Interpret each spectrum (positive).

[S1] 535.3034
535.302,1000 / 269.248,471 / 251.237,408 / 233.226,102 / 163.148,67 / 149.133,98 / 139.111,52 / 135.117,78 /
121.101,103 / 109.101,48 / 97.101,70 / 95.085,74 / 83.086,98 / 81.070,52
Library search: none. Ranked ion formulas (unconfirmed): C33H43O6+ (score 0.21, explains 96%). By mass alone: 163.148 C12H19+, 149.133 C11H17+, 135.117 C10H15+, 121.101 C9H13+, 109.101 C8H13+, 97.101 C7H13+, 95.085 C7H11+, 83.086 C6H11+, 81.070 C6H9+. Observed at 15.1 min.

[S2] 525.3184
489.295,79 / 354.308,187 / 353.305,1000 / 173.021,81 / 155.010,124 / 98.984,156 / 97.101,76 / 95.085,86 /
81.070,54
Likely formula C25H49O9P ([M+H]+, ion C25H50O9P+). Likely class: Glycerophospholipids. Observed at 12.2 min.
Peaks: 81.070 C6H9+; 95.085 C7H11+; 97.101 C7H13+; 98.984 H4O4P+; 155.010 C3H8O5P+; 173.021 C3H10O6P+; 353.305 C22H41O3+; 489.295 C25H46O7P+ (2 H2O lost)

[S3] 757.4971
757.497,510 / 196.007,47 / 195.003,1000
Likely formula C39H75O10P ([M+Na]+, ion C39H75NaO10P+). Likely class: Glycerophospholipids. This scan alone may not settle the call. Observed at 19.9 min.
Peaks: 195.003 C3H9NaO6P+; 757.497 precursor

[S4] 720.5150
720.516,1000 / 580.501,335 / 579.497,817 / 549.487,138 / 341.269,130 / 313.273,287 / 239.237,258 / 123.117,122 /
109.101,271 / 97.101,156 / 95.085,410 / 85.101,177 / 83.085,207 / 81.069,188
Ion formula probably C38H75NO9P+. Observed at 19.5 min.
Peaks: 81.069 C6H9+; 83.085 C6H11+; 85.101 C6H13+; 95.085 C7H11+; 97.101 C7H13+; 109.101 C8H13+; 123.117 C9H15+; 239.237 C16H31O+; 313.273 C19H37O3+; 341.269 C20H37O4+; 549.487 C35H65O4+; 579.497 C36H67O5+; 720.516 precursor

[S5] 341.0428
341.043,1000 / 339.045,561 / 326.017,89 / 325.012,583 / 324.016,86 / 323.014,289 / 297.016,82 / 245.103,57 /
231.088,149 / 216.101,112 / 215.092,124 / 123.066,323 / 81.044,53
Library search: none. Formula: undetermined. By mass alone: 123.066 C5H7N4+, 81.044 C4H5N2+. Observed at 4.7 min.

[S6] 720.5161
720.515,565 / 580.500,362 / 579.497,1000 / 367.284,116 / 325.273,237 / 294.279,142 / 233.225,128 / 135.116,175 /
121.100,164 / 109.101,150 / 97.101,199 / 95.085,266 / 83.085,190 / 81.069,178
Tentatively the lipid PE 33:1;O (C38H74NO9P, [M+H]+). Observed at 18.9 min.
Peaks: 81.069 C6H9+; 83.085 C6H11+; 95.085 C7H11+; 97.101 C7H13+; 109.101 C8H13+; 121.100 C9H13+; 135.116 C10H15+; 233.225 C17H29+; 294.279 C19H36NO+; 325.273 C20H37O3+; 367.284 C22H39O4+; 579.497 C36H67O5+; 720.515 precursor

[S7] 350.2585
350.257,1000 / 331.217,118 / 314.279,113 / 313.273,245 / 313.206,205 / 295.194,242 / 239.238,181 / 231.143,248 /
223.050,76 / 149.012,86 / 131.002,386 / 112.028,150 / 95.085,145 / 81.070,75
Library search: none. Formula: undetermined. By mass alone: 95.085 C7H11+, 81.070 C6H9+. Observed at 14.2 min.

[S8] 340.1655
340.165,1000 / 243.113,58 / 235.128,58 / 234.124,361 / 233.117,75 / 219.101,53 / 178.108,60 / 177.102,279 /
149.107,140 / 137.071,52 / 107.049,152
Likely formula C19H21N3O3 ([M+H]+, ion C19H22N3O3+). This scan alone may not settle the call. Observed at 5.3 min.
Peaks: 107.049 C7H7O+; 137.071 C7H9N2O+; 149.107 C9H13N2+; 177.102 C10H13N2O+; 219.101 C13H15O3+; 233.117 C14H17O3+; 234.124 C12H16N3O2+; 243.113 C14H15N2O2+ (C5H7NO lost); 340.165 precursor

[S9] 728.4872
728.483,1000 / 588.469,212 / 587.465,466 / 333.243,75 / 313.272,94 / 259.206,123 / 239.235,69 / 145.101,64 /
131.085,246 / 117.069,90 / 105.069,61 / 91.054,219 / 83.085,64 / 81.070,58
Ion formula probably C39H71NO9P+. Observed at 17.2 min.
Peaks: 81.070 C6H9+; 83.085 C6H11+; 91.054 C7H7+; 105.069 C8H9+; 117.069 C9H9+; 131.085 C10H11+; 145.101 C11H13+; 239.235 C16H31O+; 259.206 C18H27O+; 313.272 C19H37O3+; 333.243 C21H33O3+; 587.465 C37H63O5+; 728.483 precursor

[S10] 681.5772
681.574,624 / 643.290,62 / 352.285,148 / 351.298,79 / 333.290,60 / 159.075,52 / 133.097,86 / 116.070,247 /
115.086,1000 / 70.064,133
[M+H]+ of C40H76N2O6; a weak lead is CCCCCCCCCCCCCC(CC(=O)NC(CCCN)C(=O)O)OC(=O)CC(O)CCCCCCCC1CC1CCCCCC or something close to it. Likely class: Carboxylic acids and derivatives. Observed at 17.8 min.
Chance of each structure for C40H76N2O6 [M+H]+: 30% CCCCCCCCCCCCCC(CC(=O)NC(CCCN)C(=O)O)OC(=O)C(O)CCCCCCCCC1CC1CCCCCC; 30% CCCCCCCCCCCCCC(CC(=O)NC(CCCN)C(=O)O)OC(=O)CC(O)CCCCCCCC1CC1CCCCCC; 40% other
Peaks: 70.064 C4H8N+; 115.086 C5H11N2O+; 116.070 C5H10NO2+; 133.097 C5H13N2O2+; 159.075 C6H11N2O3+; 333.290 C21H37N2O+; 352.285 C21H38NO3+; 681.574 precursor

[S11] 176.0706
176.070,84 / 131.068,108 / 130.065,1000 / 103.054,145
[M+H]+ of C10H9NO2, probably Indole-3-acetic acid, O=C(O)Cc1c[nH]c2ccccc12. Likely class: Indoles and derivatives. Observed at 4.7 min.
Chance of each structure for C10H9NO2 [M+H]+: 71% Indole-3-acetic acid, O=C(O)Cc1c[nH]c2ccccc12; 29% other
Peaks: 103.054 C8H7+ (C2H3NO2 lost); 130.065 C9H8N+ indolylmethyl (quinolinium); 176.070 precursor

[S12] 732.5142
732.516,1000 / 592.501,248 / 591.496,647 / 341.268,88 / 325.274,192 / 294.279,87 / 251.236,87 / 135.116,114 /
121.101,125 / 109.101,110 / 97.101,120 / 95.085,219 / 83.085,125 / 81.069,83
Likely formula C39H74NO9P ([M+H]+, ion C39H75NO9P+). Observed at 18.9 min.
Peaks: 81.069 C6H9+; 83.085 C6H11+; 95.085 C7H11+; 97.101 C7H13+; 109.101 C8H13+; 121.101 C9H13+; 135.116 C10H15+; 251.236 C17H31O+; 294.279 C19H36NO+; 325.274 C20H37O3+; 341.268 C20H37O4+; 591.496 C37H67O5+; 732.516 precursor

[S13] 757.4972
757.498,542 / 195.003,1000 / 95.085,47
Likely formula C39H75O10P ([M+Na]+, ion C39H75NaO10P+). Likely class: Glycerophospholipids. Observed at 21.8 min.
Peaks: 95.085 C7H11+; 195.003 C3H9NaO6P+; 757.498 precursor

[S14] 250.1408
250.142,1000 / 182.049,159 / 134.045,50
Composition C12H21NNaO3+; not identified further. This ion alone may not settle the call. Observed at 6.9 min.

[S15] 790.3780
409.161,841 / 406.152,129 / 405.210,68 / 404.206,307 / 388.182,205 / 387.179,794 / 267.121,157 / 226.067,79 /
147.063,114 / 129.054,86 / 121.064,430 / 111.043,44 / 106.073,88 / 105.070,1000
Ion formula probably C44H56NO12+. This ion alone may not settle the call. Observed at 8.6 min.
Peaks: 105.070 C8H9+; 111.043 C6H7O2+; 121.064 C8H9O+; 129.054 C6H9O3+; 267.121 C14H19O5+; 387.179 C22H27O6+; 404.206 C22H30NO6+

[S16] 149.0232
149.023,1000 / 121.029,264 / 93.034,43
Composition C8H5O3+; not identified further. Observed at 12.0 min.
Peaks: 93.034 C6H5O+ (C2O2 lost); 121.029 C7H5O2+ (CO lost); 149.023 precursor

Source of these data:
Organism or sample type: Burkholderia
Acquired on: impact
This injection: extract: ethyl acetate; medium: LB; time: 24 h
Dataset: Burkholderia trimethoprim LB
MassIVE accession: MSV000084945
